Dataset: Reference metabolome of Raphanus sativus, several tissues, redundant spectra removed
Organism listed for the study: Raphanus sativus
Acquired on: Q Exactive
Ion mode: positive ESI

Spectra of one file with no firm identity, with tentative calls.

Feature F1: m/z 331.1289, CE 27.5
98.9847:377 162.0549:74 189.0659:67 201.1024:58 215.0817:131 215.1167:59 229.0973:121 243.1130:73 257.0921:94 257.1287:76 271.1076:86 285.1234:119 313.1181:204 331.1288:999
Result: Losses from the precursor: H2O to 313.1181, CH2O2 to 285.1234, C2H4O2 to 271.1076, C2H2O3 to 257.1287. Tentative composition C17H19N2O5+. (p = 0.58)

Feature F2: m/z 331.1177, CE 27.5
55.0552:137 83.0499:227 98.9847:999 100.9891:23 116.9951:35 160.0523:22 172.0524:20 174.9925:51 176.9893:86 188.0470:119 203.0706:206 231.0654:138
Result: Tentative composition C18H19O6+. Some main peaks are unassigned, so the spectrum may be mixed.

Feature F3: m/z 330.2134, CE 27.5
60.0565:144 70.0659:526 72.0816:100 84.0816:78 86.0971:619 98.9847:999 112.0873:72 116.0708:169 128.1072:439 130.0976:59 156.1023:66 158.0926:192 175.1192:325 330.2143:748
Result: Ion C14H28N5O4+, likely [M+H]+ of C14H27N5O4; structure open. (p = 0.94)

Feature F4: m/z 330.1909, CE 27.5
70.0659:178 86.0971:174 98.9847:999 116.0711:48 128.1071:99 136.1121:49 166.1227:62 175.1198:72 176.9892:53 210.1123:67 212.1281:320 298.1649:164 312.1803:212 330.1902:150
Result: Losses from the precursor: H2O to 312.1803, CH4O to 298.1649. Ion C16H28NO6+, likely [M+H]+ of C16H27NO6; structure open.

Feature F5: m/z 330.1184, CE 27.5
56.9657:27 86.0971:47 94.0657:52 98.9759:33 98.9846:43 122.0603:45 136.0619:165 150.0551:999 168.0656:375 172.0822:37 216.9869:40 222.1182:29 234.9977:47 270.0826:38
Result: Losses from the precursor: C6H10O5 to 168.0656, C6H12O6 to 150.0551. Low-mass fragments fit 168.0656 C8H10NO3+, 150.0551 C8H8NO2+, 94.0657 C6H8N+. Candidate ion formulas, none certain: C14H20NO8+ (score 0.66, explains 45%). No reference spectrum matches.

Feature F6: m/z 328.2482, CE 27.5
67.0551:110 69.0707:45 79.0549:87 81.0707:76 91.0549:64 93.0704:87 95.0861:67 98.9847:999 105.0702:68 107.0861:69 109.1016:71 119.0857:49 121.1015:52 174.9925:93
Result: Ion C18H34NO4+, likely [M+NH4]+ of C18H30O4; structure open. Some main peaks are unassigned, so the spectrum may be mixed.

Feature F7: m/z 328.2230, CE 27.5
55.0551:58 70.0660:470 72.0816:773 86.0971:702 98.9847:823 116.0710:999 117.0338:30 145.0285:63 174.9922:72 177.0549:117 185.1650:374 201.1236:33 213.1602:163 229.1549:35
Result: [M+H]+ of C16H29N3O4; a weak lead is Leu-Val-Pro, CC(C)CC(N)C(=O)NC(C(=O)N1CCCC1C(=O)O)C(C)C or something close to it. Class: Carboxylic acids and derivatives. (p = 0.51).
Structure candidates for C16H29N3O4 [M+H]+, most likely first: Val-Ile-Pro, CCC(C)C(NC(=O)C(N)C(C)C)C(=O)N1CCCC1C(=O)O: 0.05; Val-Leu-Pro, CC(C)CC(NC(=O)C(N)C(C)C)C(=O)N1CCCC1C(=O)O: 0.05; Ile-Val-Pro, CCC(C)C(N)C(=O)NC(C(=O)N1CCCC1C(=O)O)C(C)C: 0.04; Leu-Val-Pro, CC(C)CC(N)C(=O)NC(C(=O)N1CCCC1C(=O)O)C(C)C: 0.03; none of these: 0.83

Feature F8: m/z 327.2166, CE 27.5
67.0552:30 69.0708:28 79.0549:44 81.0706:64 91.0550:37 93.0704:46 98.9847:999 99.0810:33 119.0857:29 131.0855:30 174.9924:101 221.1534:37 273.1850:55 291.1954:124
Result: Losses from the precursor: 2 H2O to 291.1954. Ion C18H31O5+, likely [M+H]+ of C18H30O5; structure open. Some main peaks are unassigned, so the spectrum may be mixed.

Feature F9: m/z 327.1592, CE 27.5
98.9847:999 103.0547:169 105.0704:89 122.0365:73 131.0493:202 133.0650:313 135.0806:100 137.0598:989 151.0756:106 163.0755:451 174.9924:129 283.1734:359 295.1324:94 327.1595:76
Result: Ion formula C20H23O4+; adduct and structure open. (p = 1.00).
Structure candidates, most likely first: Secoisolariciresinol, COc1cc(CC(CO)C(CO)Cc2ccc(O)c(OC)c2)ccc1O as [M+H-2H2O]+: 0.30; CC=Cc1cc(OC)c2c(c1)C(C)C(c1ccc(O)c(OC)c1)O2 as [M+H]+: 0.05; none of these: 0.65

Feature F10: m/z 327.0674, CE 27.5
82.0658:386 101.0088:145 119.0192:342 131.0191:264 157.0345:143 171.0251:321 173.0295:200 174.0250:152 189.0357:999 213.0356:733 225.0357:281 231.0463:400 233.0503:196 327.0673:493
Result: Low-mass fragments fit 82.0658 C5H8N+. Candidate ion formulas, none certain: C9H15N2O11+ (score 0.39, explains 78%). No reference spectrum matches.

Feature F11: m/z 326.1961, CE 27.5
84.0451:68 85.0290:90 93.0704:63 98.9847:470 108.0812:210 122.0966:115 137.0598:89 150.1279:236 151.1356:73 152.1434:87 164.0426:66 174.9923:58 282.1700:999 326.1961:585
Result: Low-mass fragments fit 152.1434 C10H18N+, 150.1279 C10H16N+, 122.0966 C8H12N+, 108.0812 C7H10N+, 85.0290 C4H5O2+. No confident formula. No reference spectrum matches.

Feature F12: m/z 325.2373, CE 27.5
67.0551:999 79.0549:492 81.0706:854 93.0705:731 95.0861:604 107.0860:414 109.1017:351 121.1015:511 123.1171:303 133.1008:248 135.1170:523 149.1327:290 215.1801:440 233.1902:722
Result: Probably MG 16:3, C19H32O4, as [M+H]+. (p = 0.85)

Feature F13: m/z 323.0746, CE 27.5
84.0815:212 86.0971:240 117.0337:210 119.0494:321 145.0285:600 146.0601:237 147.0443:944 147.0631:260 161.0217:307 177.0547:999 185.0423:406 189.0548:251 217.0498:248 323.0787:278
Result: Losses from the precursor: C6H10O5 to 161.0217. Low-mass fragments fit 146.0601 C9H8NO+, 84.0815 C5H10N+. No confident formula. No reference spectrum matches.

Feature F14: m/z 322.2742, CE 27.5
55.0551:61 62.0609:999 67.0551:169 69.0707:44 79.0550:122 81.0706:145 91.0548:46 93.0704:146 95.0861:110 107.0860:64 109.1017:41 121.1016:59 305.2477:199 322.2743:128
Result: Losses from the precursor: NH3 to 305.2477. Tentatively the lipid NAE 18:3 (C20H35NO2, [M+H]+). (p = 0.97)

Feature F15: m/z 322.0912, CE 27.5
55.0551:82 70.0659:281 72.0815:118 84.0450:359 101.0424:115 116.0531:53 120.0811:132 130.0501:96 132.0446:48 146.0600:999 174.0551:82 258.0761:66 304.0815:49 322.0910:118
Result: Losses from the precursor: C6H8O6 to 146.0600. Low-mass fragments fit 146.0600 C9H8NO+, 130.0501 C5H8NO3+, 120.0811 C8H10N+, 84.0450 C4H6NO+. No confident formula. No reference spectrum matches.
